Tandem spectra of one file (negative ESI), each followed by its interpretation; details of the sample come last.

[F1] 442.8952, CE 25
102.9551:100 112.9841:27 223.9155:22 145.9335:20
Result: Reads as inorganic or metal-containing ion. RT 4.2 min.

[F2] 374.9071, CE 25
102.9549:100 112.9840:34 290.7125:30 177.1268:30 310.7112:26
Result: Reads as inorganic or metal-containing ion. RT 4.1 min.

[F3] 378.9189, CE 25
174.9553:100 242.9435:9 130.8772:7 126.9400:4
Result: Reads as inorganic or metal-containing ion. RT 4.2 min.

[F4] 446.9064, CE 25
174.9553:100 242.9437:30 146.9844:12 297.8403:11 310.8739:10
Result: Reads as inorganic or metal-containing ion. RT 4.2 min.

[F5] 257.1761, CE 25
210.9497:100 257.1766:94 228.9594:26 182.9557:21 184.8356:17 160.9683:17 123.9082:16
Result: Ion formula probably C14H25O4-. This scan alone may not settle the call. Much of the strong signal is not assigned to this ion. The spectrum may be mixed. RT 4.2 min.

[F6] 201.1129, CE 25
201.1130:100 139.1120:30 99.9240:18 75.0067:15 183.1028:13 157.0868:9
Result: Ion formula probably C10H17O4-. This scan alone may not settle the call. The spectrum may be mixed. RT 4.2 min.
Peak formulas, by exact mass: 139.1120: C9H15O- (loss of CH2O3); 157.0868: C8H13O3- (loss of C2H4O); 183.1028: C10H15O3- (loss of H2O); 201.1130: C10H17O4- precursor

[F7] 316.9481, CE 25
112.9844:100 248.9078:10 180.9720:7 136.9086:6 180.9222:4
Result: Reads as inorganic or metal-containing ion. RT 4.2 min.

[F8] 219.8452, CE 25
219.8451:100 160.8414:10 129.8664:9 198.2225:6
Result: Reads as inorganic or metal-containing ion. This scan alone may not settle the call. RT 4.2 min.

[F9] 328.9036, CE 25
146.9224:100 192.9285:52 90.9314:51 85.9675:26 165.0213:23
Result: Reads as inorganic or metal-containing ion. RT 4.2 min.

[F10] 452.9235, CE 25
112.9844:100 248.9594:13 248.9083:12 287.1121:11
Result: Reads as inorganic or metal-containing ion. RT 4.2 min.

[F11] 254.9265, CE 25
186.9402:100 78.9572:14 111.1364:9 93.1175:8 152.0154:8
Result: Reads as inorganic or metal-containing ion. The spectrum may be mixed. RT 4.2 min.

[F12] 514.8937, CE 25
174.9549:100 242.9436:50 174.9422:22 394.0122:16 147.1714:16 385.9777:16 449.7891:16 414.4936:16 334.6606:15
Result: Reads as inorganic or metal-containing ion. RT 4.2 min.

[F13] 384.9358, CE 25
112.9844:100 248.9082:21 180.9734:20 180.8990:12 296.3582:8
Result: Reads as inorganic or metal-containing ion. RT 4.2 min.

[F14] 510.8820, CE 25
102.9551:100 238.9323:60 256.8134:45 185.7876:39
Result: Reads as inorganic or metal-containing ion. RT 4.2 min.

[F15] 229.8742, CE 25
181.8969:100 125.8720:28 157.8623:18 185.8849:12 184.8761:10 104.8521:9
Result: Reads as inorganic or metal-containing ion. RT 4.2 min.

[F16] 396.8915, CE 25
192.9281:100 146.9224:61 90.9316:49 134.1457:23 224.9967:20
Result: Reads as inorganic or metal-containing ion. This scan alone may not settle the call. RT 4.1 min.

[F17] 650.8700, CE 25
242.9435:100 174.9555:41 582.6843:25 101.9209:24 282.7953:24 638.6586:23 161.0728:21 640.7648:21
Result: Reads as inorganic or metal-containing ion. RT 4.2 min.

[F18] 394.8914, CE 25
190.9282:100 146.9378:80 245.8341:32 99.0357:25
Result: Reads as inorganic or metal-containing ion. RT 4.2 min.

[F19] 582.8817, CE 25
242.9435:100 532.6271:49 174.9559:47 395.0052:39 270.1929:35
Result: Reads as inorganic or metal-containing ion. RT 4.1 min.

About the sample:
Species: Homo sapiens
MS platform: Thermo Q Exactive Orbitrap
Sample metadata: a blank or control run
This injection: extract: methanol-chloroform lipid extraction; material: renal cancer cells; medium: DMEM with 10% fetal bovine serum; method: negative ion mode; genotype: control shRNA (shNC); strain: RCC4
Dataset: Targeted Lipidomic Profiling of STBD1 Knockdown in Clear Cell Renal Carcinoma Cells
